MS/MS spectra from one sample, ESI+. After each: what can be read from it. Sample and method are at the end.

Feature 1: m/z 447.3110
81.070 <24> [C6H9+] 95.086 <36> [C7H11+] 99.044 <18> [C5H7O2+] 107.086 <22> [C8H11+] 119.086 <22> [C9H11+] 121.101 <27> [C9H13+] 133.101 <18> [C10H13+] 149.060 <44> [C9H9O2+] 180.102 <22> 257.154 <25> [C17H21O2+] 262.180 <22> 322.202 <100> 323.205 <27> 393.279 <24> [C27H37O2+ (loss of 3 H2O)]
Interpretation: Tentative composition C27H43O5+. RT = 4.3 min

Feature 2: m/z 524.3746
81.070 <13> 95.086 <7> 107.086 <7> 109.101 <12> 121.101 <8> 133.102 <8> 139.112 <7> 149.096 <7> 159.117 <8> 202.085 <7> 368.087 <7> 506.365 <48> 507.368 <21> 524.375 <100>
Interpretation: Precursor loses H2O to 506.365. Small ions: 159.117 C12H15+, 149.096 C10H13O+, 139.112 C9H15O+, 133.102 C10H13+, 121.101 C9H13+, 109.101 C8H13+, 107.086 C8H11+, 95.086 C7H11+, 81.070 C6H9+. No confident formula. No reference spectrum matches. RT = 4.3 min

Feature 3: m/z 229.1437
69.070 <22> [C5H9+] 81.070 <36> [C6H9+] 83.086 <18> [C6H11+] 91.054 <20> [C7H7+] 95.086 <41> [C7H11+] 105.070 <23> [C8H9+] 109.101 <21> [C8H13+] 133.102 <74> [C10H13+ (loss of C2H8O4)] 137.060 <22> 147.117 <100> [C11H15+ (loss of CH6O4)] 165.128 <25> [C11H17O+ (loss of CH2O2 + H2O)] 175.148 <26> 193.123 <71> [C12H17O2+ (loss of 2 H2O)] 211.133 <22> [C12H19O3+ (loss of H2O)]
Interpretation: Likely the lipid FA 12:2;O2 (C12H20O4, [M+H]+). RT = 4.4 min

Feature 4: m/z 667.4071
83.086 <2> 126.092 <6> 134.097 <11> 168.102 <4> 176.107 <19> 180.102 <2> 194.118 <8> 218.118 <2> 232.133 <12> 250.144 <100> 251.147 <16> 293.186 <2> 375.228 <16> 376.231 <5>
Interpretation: Small ions: 134.097 C9H12N+, 126.092 C7H12NO+. Tentative formulas, best first: C37H55N4O7+ 0.16. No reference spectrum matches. RT = 4.4 min

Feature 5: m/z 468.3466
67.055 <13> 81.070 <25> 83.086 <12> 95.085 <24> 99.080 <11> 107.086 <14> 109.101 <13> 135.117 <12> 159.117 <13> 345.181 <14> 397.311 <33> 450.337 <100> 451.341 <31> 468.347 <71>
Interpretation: Precursor loses H2O to 450.337. Small ions: 159.117 C12H15+, 135.117 C10H15+, 109.101 C8H13+, 107.086 C8H11+, 99.080 C6H11O+, 95.085 C7H11+, 83.086 C6H11+, 81.070 C6H9+, 67.055 C5H7+. No confident formula. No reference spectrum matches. RT = 4.4 min

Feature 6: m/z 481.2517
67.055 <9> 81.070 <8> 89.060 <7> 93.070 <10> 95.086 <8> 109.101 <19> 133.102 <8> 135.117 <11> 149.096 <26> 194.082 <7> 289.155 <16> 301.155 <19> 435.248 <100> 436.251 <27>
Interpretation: Tentative formulas, best first: C28H37N2O3S+ 0.55. If right, neutral C28H36N2O3S, [M+H]+. Assuming C28H37N2O3S+: fragments: 435.248 C27H35N2OS+, 301.155 C17H21N2O3+, 289.155 C16H21N2O3+, 194.082 C10H12NO3+, 149.096 C10H13O+, 135.117 C10H15+, 133.102 C10H13+, 109.101 C8H13+, 95.086 C7H11+, 93.070 C7H9+, 81.070 C6H9+, 67.055 C5H7+. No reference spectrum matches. RT = 4.7 min

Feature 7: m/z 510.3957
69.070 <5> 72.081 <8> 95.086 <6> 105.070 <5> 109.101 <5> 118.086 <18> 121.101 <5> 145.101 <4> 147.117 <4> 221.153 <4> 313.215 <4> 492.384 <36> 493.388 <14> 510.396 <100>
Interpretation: Small ions: 147.117 C11H15+, 145.101 C11H13+, 121.101 C9H13+, 118.086 C5H12NO2+, 109.101 C8H13+, 105.070 C8H9+, 95.086 C7H11+, 72.081 C4H10N+, 69.070 C5H9+. No confident formula. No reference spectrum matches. RT = 4.9 min

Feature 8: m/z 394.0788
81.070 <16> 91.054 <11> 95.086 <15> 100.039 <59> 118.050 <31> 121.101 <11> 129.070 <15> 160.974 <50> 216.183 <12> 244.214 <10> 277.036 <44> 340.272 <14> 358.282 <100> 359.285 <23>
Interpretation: Small ions: 129.070 C10H9+, 121.101 C9H13+, 118.050 C4H8NO3+, 100.039 C4H6NO2+, 95.086 C7H11+, 91.054 C7H7+, 81.070 C6H9+. No confident formula. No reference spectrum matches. RT = 4.9 min

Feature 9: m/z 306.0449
80.050 <9> [C5H6N+] 90.977 <26> 92.049 <20> [C6H6N+] 94.065 <16> [C6H8N+] 120.045 <26> [C7H6NO+] 142.065 <10> [C10H8N+] 150.023 <7> [C9H7Cl+•] 158.976 <8> [C7H5Cl2+] 160.076 <11> [C10H10NO+] 178.018 <7> 180.102 <9> 182.118 <7> 184.992 <12> [C9H7Cl2+] 306.045 <100> [C16H14Cl2NO+ precursor]
Interpretation: Likely formula C16H13Cl2NO ([M+H]+, ion C16H14Cl2NO+). RT = 5.6 min

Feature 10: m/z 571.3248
57.070 <45> [C4H9+] 71.086 <30> [C5H11+] 85.101 <33> [C6H13+] 87.044 <7> [C4H7O2+] 89.060 <100> 91.888 <12> 103.039 <7> [C4H7O3+] 133.086 <57> 134.089 <6> 148.074 <10> 177.113 <10> 202.084 <44> 315.168 <29> 327.168 <7>
Interpretation: Tentative composition C31H48NaO8+. RT = 5.8 min

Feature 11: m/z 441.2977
57.070 <9> [C4H9+] 58.074 <4> 71.086 <8> [C5H11+] 85.101 <5> [C6H13+] 89.060 <22> 90.063 <7> 90.977 <32> 91.888 <6> 133.086 <11> 134.090 <5> 142.948 <6> 158.964 <10> 165.091 <14> [C10H13O2+] 441.298 <100> [C26H42NaO4+ precursor]
Interpretation: Tentative composition C26H42NaO4+. RT = 6.2 min

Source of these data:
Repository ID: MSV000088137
